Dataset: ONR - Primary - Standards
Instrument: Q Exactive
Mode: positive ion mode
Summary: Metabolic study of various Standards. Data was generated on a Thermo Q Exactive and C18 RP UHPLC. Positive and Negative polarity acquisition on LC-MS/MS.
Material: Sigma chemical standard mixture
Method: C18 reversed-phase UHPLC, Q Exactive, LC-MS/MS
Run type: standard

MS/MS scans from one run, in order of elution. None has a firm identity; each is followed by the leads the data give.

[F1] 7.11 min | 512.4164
- 57.070 | 301 <C4H9+>
- 71.086 | 64 <C5H11+>
- 89.060 | 999 <C4H9O2+>
- 133.086 | 320 <C6H13O3+>
- 141.890 | 84
- 293.841 | 93
Call: Likely Dodecylheptaglycol, CCCCCCCCCCCCOCCOCCOCCOCCOCCOCCOCCO or a close isomer (C26H54O8, [M+NH4]+). Estimated probability 0.72.
Structure candidates for C26H54O8 [M+NH4]+, most likely first: Dodecylheptaglycol, CCCCCCCCCCCCOCCOCCOCCOCCOCCOCCOCCO: 72% | not listed: 28%

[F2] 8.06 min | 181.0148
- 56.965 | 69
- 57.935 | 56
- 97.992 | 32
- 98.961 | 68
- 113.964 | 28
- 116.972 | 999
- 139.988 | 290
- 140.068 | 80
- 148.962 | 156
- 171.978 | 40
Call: Reads as inorganic or metal-containing ion. Estimated probability 0.80.

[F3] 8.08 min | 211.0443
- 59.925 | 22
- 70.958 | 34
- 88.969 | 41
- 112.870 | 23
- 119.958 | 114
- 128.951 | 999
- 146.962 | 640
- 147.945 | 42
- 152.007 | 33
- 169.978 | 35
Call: Reads as inorganic or metal-containing ion. Estimated probability 0.80.

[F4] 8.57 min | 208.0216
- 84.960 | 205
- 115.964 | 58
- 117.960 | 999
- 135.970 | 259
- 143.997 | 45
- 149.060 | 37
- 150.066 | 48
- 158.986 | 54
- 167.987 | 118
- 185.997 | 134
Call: Reads as inorganic or metal-containing ion. Estimated probability 0.80.

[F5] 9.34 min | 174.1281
- 62.891 | 17
- 118.065 | 41 <C8H8N+ (loss of C4H8)>
- 132.081 | 234 <C9H10N+ (loss of C3H6)>
- 133.076 | 47
- 134.071 | 39
- 145.089 | 27 <C10H11N+•>
- 154.944 | 20
- 158.097 | 33 <C11H12N+ (loss of CH4)>
- 159.104 | 35 <C11H13N+•>
- 174.128 | 999 <C12H16N+ precursor>
Call: Tentatively 2,2,4-Trimethyl-1,2-dihydroquinoline, CC1=CC(C)(C)Nc2ccccc21 (C12H15N, [M+H]+). Estimated probability 0.58.
Structure candidates for C12H15N [M+H]+, most likely first: 2,2,4-Trimethyl-1,2-dihydroquinoline, CC1=CC(C)(C)Nc2ccccc21: 58% | not listed: 42%

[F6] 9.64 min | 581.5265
- 279.279 | 384 <C18H35N2+>
- 280.263 | 900 <C18H34NO+>
- 281.266 | 98
- 281.295 | 346 <C18H37N2+>
- 282.279 | 999 <C18H36NO+>
- 283.283 | 81
- 297.291 | 112 <C18H37N2O+>
- 299.306 | 135 <C18H39N2O+>
- 495.000 | 79
- 535.516 | 129
Call: Tentative composition C35H69N2O4+. Estimated probability 0.72.

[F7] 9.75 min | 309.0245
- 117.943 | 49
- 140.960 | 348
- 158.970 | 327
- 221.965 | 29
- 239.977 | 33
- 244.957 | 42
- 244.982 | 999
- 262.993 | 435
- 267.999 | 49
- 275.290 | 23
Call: Reads as inorganic or metal-containing ion. Estimated probability 0.80.

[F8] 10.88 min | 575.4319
- 57.070 | 287 <C4H9+>
- 58.023 | 63
- 59.989 | 61
- 193.013 | 652 <C9H5O5+>
- 203.801 | 79
- 236.256 | 96
- 277.965 | 78
- 278.097 | 74
- 305.138 | 999 <C17H21O5+>
- 333.169 | 488 <C19H25O5+>
Call: [M+H]+ of C35H58O6; a weak lead is 1-O-decyl 2-O,4-O-dioctyl benzene-1,2,4-tricarboxylate, CCCCCCCCCCOC(=O)c1ccc(C(=O)OCCCCCCCC)cc1C(=O)OCCCCCCCC or something close to it. Estimated probability 0.53.
Structure candidates for C35H58O6 [M+H]+, most likely first: 2-O-decyl 1-O,4-O-dioctyl benzene-1,2,4-tricarboxylate, CCCCCCCCCCOC(=O)c1cc(C(=O)OCCCCCCCC)ccc1C(=O)OCCCCCCCC: 15% | 4-O-decyl 1-O,2-O-dioctyl benzene-1,2,4-tricarboxylate, CCCCCCCCCCOC(=O)c1ccc(C(=O)OCCCCCCCC)c(C(=O)OCCCCCCCC)c1: 8% | CC(C)CCCCCCCOC(=O)c1ccc(C(=O)OCCCCCC(C)C)c(C(=O)OCCCCCC(C)C)c1: 5% | 1-O-decyl 2-O,4-O-dioctyl benzene-1,2,4-tricarboxylate, CCCCCCCCCCOC(=O)c1ccc(C(=O)OCCCCCCCC)cc1C(=O)OCCCCCCCC: 5% | not listed: 67%

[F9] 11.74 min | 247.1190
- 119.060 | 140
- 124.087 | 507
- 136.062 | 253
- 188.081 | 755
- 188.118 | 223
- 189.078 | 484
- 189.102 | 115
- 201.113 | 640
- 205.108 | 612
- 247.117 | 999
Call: Mass differences fit C2H2O to 205.108, CH2O2 to 201.113. Small ions: 124.087 C6H10N3+, 119.060 C7H7N2+.

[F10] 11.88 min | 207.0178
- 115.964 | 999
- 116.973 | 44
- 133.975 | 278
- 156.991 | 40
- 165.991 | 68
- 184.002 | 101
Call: Reads as inorganic or metal-containing ion. This scan alone may not settle the call. Estimated probability 0.78.

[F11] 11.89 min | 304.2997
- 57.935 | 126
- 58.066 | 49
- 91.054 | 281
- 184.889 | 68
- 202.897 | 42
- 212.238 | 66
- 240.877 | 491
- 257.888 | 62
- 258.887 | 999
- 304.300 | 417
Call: Tentative composition C21H38N+. This scan alone may not settle the call. Some main peaks are unassigned, so the spectrum may be mixed.

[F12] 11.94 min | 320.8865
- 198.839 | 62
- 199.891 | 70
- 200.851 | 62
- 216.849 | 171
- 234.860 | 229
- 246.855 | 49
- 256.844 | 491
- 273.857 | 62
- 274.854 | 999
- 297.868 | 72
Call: Reads as inorganic or metal-containing ion. Estimated probability 0.80.

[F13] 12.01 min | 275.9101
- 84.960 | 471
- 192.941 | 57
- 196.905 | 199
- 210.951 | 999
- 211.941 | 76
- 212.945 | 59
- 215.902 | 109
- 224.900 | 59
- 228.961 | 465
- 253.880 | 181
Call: Reads as inorganic or metal-containing ion. Estimated probability 0.80.

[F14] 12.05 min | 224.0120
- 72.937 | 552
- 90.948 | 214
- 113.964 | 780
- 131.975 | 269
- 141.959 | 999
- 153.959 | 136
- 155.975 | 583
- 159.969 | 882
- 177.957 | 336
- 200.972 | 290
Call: Reads as inorganic or metal-containing ion. Estimated probability 0.80.

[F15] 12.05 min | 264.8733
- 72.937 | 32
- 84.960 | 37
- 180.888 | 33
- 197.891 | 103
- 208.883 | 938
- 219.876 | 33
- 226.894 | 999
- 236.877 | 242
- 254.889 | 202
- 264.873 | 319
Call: Reads as inorganic or metal-containing ion. Estimated probability 0.80.

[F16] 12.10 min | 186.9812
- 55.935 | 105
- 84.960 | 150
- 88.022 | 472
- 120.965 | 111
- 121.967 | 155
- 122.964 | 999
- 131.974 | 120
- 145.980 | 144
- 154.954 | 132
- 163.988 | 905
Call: Reads as inorganic or metal-containing ion. Estimated probability 0.80.

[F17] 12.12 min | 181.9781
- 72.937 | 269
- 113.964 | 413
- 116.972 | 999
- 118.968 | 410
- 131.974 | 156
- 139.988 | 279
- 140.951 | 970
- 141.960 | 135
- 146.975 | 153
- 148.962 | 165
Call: Reads as inorganic or metal-containing ion. Estimated probability 0.80.
